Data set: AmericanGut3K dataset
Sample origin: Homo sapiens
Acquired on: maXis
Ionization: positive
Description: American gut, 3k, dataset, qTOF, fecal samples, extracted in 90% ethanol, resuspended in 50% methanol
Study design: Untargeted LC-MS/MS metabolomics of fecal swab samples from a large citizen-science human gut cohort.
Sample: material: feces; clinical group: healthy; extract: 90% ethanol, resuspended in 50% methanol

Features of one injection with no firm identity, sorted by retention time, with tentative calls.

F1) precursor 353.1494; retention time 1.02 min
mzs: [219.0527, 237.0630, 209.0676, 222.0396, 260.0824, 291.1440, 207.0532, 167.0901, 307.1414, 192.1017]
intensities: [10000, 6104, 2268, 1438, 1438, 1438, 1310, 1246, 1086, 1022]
assignment: ["C11H9NO4+•", null, "C10H11NO4+•", null, "C18H12O2+•", null, "C13H7N2O+", null, "C19H19N2O2+ loss of CH2O2", "C11H14NO2+"]
Which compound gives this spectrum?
C20H21N2O4+; most likely C20H20N2O4 as [M+H]+. No structure assigned. (p = 0.84).
Candidates for C20H20N2O4 [M+H]+, with the chance of each: CCOC(=O)CC1CC(C(=O)OCC)=C(c2ccccc2)C1(C#N)C#N 20%; 3-oxo-N-[4-[4-(3-oxobutanoylamino)phenyl]phenyl]butanamide, CC(=O)CC(=O)Nc1ccc(-c2ccc(NC(=O)CC(C)=O)cc2)cc1 5%; something else 75%

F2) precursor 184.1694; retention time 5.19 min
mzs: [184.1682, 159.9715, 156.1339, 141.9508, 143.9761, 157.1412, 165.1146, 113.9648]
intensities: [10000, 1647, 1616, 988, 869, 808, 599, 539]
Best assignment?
Ion formula probably C11H22NO+.

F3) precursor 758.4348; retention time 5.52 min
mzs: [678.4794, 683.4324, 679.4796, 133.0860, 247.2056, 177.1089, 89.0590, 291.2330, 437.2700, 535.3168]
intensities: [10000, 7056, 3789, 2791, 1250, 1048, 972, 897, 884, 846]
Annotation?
Precursor loses SO3 to 678.4794. Low-mass fragments fit 133.0860 C6H13O3+, 89.0590 C4H9O2+. Often a marker: 133.0860 (polyethylene glycol unit); isomers are possible. Formula: undetermined. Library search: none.

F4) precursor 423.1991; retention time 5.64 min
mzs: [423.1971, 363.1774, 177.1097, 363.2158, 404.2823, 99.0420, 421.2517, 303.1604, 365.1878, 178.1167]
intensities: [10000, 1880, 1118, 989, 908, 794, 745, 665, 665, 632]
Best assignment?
Precursor loses C2H4O2 to 363.1774. Formula: undetermined. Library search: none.

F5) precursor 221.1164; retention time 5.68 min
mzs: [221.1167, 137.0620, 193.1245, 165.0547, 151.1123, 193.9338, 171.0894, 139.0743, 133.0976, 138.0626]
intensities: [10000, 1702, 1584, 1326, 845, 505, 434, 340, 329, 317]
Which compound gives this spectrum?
Ion formula probably C13H17O3+. This scan alone may not settle the call.

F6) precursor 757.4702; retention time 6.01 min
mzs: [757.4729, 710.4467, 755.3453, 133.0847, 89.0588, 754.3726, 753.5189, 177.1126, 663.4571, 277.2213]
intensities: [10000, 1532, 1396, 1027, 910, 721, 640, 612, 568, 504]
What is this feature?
Low-mass fragments fit 89.0588 C4H9O2+. Often a marker: 89.0588 (polyethylene glycol unit); isomers are possible. Formula: undetermined. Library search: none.

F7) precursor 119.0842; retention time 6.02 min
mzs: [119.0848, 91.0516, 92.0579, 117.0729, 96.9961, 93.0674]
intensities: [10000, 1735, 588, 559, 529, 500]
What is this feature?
The ion is C9H11+.

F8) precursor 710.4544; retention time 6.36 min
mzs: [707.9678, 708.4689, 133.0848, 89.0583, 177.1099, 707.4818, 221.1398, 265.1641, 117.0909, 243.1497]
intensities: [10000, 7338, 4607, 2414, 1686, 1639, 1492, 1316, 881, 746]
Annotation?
Low-mass fragments fit 117.0909 C6H13O2+. Formula: undetermined. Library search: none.

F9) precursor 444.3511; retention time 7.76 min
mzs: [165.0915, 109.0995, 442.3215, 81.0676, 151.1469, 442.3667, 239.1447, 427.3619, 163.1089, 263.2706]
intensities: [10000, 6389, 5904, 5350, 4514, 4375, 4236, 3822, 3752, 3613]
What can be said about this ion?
Low-mass fragments fit 165.0915 C10H13O2+, 151.1469 C11H19+. Formula: undetermined. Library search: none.

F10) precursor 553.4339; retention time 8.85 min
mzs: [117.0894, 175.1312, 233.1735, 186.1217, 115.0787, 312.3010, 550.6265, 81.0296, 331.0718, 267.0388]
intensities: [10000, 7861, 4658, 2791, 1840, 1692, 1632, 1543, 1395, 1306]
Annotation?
Formula: undetermined. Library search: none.

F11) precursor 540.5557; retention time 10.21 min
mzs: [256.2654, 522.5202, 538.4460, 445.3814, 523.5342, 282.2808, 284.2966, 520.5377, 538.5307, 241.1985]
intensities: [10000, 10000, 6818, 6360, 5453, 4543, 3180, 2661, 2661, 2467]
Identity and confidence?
Formula: undetermined. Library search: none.
